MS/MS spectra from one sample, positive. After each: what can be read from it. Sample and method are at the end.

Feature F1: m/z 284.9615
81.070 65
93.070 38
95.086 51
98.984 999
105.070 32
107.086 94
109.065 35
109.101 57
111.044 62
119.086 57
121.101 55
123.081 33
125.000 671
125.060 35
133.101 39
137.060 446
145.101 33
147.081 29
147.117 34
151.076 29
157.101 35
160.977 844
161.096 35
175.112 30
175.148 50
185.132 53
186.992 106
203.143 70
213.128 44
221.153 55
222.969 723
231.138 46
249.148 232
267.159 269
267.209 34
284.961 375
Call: Tris(2-chloroethyl) phosphate, O=P(OCCCl)(OCCCl)OCCCl; C6H12Cl3O4P, [M+H]+. No standard was run. Eluted at 445 s.

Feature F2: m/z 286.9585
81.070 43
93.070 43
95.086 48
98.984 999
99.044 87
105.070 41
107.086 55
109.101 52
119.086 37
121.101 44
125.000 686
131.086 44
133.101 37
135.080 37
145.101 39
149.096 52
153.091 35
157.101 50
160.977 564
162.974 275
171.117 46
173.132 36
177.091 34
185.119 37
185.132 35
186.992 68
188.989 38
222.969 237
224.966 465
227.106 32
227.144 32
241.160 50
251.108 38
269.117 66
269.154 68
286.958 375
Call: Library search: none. Formula: undetermined. Eluted at 446 s.

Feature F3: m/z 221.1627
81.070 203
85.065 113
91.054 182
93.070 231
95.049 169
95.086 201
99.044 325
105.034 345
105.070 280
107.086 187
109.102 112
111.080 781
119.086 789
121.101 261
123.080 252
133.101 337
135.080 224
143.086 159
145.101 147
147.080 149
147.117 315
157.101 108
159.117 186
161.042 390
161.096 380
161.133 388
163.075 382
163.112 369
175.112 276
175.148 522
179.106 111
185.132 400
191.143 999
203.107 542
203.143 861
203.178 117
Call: Ion formula C11H22N2NaO+; adduct and structure open. Another ion of the same compound would help confirm this. Eluted at 453 s.

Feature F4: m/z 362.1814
81.070 18
83.049 32
83.086 22
85.065 16
88.022 19
91.054 40
93.070 28
95.049 19
95.085 23
99.044 17
101.060 27
105.070 23
107.085 25
111.044 90 C6H7O2+
111.080 18
113.059 21
119.085 18
121.101 18
123.080 17
127.075 23
129.054 25
145.101 17
155.070 532 C8H11O3+
167.107 17
171.116 22
173.081 403 C8H13O4+
176.092 18
199.096 19
206.118 41
217.107 231 C10H17O5+
298.186 15
299.163 29
327.158 47
344.188 22
344.248 35
345.154 999 C16H25O8+ loss of NH3
Call: Tentatively 1,4,11,14-tetraoxacycloicosane-5,10,15,20-tetrone, O=C1CCCCC(=O)OCCOC(=O)CCCCC(=O)OCCO1 (C16H24O8, [M+NH4]+). Likely class: Carboxylic acids and derivatives. Eluted at 455 s.
Chance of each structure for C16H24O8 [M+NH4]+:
  1,4,11,14-tetraoxacycloicosane-5,10,15,20-tetrone, O=C1CCCCC(=O)OCCOC(=O)CCCCC(=O)OCCO1 0.53
  1,6,11,16-tetraoxacycloicosane-2,5,12,15-tetrone, O=C1CCC(=O)OCCCCOC(=O)CCC(=O)OCCCCO1 0.03
  other 0.44

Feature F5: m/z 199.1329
75.044 24
79.054 100 C6H7+
81.070 86 C6H9+
83.049 12
83.086 26
85.029 11
91.054 31
93.070 163 C7H9+
95.085 40 C7H11+
97.065 27
97.101 16
99.080 16
100.076 132
105.070 208 C8H9+ loss of C3H10O3
107.085 971 C8H11+ loss of C3H8O3
109.065 277 C7H9O+ loss of C4H10O2
111.044 75 C6H7O2+ loss of C5H12O
121.101 999 C9H13+ loss of C2H6O3
123.117 13
125.096 49 C8H13O+ loss of C3H6O2
131.085 113 C10H11+ loss of CH8O3
139.112 95 C9H15O+ loss of C2H4O2
141.091 13
149.096 884 C10H13O+ loss of CH6O2
167.107 236 C10H15O2+ loss of CH4O
171.059 13
181.122 221 C11H17O2+ loss of H2O
Call: C11H19O3+; most likely C11H18O3 as [M+H]+. No structure assigned. Eluted at 455 s.

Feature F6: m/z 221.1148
81.070 12
91.054 18
93.070 21
95.049 57 C6H7O+
95.086 21
105.070 85 C8H9+
107.085 40
109.065 10
111.080 54 C7H11O+
117.070 31
119.085 62 C9H11+
121.101 132 C9H13+
123.080 134 C8H11O+ loss of C3H7NaO2
130.078 24
133.101 34
143.085 25
145.101 578 C11H13+ loss of H5NaO3
147.081 13
147.117 17
157.101 13
159.117 19
161.096 28
161.132 50
163.112 999 C11H15O+ loss of H3NaO2
175.112 20
175.148 31
185.132 38
191.143 69
203.106 25
203.143 75
221.116 196 precursor
Call: C11H18NaO3+; most likely C11H18O3 as [M+Na]+. No structure assigned. Eluted at 456 s.

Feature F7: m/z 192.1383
79.054 13
81.070 44 C6H9+
83.049 18
86.060 25
91.054 26
93.070 44 C7H9+ loss of C5H9NO
95.085 32
97.065 38
97.101 109 C7H13+ loss of C5H5NO
100.076 103 C5H10NO+ loss of C7H8
109.065 28
111.117 26
114.091 12
114.128 17
119.049 999 C8H7O+ loss of C4H11N
121.101 62 C9H13+ loss of C3H5NO
139.112 81 C9H15O+ loss of C3H3N
156.138 27
192.138 795 precursor
Call: Tentatively DEET, CCN(CC)C(=O)c1cccc(C)c1 (C12H17NO, [M+H]+). Likely class: Benzene and substituted derivatives. Eluted at 458 s.
Chance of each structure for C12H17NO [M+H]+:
  DEET, CCN(CC)C(=O)c1cccc(C)c1 0.58
  N,N-diethyl-4-methylbenzamide, CCN(CC)C(=O)c1ccc(C)cc1 0.06
  N,N-diethyl-2-methylbenzamide, CCN(CC)C(=O)c1ccccc1C 0.04
  other 0.32

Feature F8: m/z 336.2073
81.070 5
86.096 246 C5H12N+
93.070 7
95.085 7
106.065 10 C7H8N+
107.086 7
109.101 6
115.075 7
121.101 5
135.080 5
145.101 5
171.117 5
223.123 119 C15H15N2+
255.138 5
273.148 10
280.144 106 C17H18N3O+ loss of C4H8
283.169 7
301.145 15
301.175 13
318.173 6
318.211 7
319.154 25
319.190 11
336.207 999 precursor
Call: Best ion formula, uncertain: C21H26N3O+. Eluted at 458 s.

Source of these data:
Source given for the study: environmental samples
Instrument: Q Exactive
Study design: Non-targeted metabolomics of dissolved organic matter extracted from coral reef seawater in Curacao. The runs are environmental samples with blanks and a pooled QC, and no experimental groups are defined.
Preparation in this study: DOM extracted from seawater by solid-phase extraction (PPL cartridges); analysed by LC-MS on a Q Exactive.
Sample: setting: coral reef; extract: solid-phase extraction (PPL); material: coral reef seawater dissolved organic matter; method: Q Exactive LC-MS
Project: DOM - Curacao Coral Reef
Tags: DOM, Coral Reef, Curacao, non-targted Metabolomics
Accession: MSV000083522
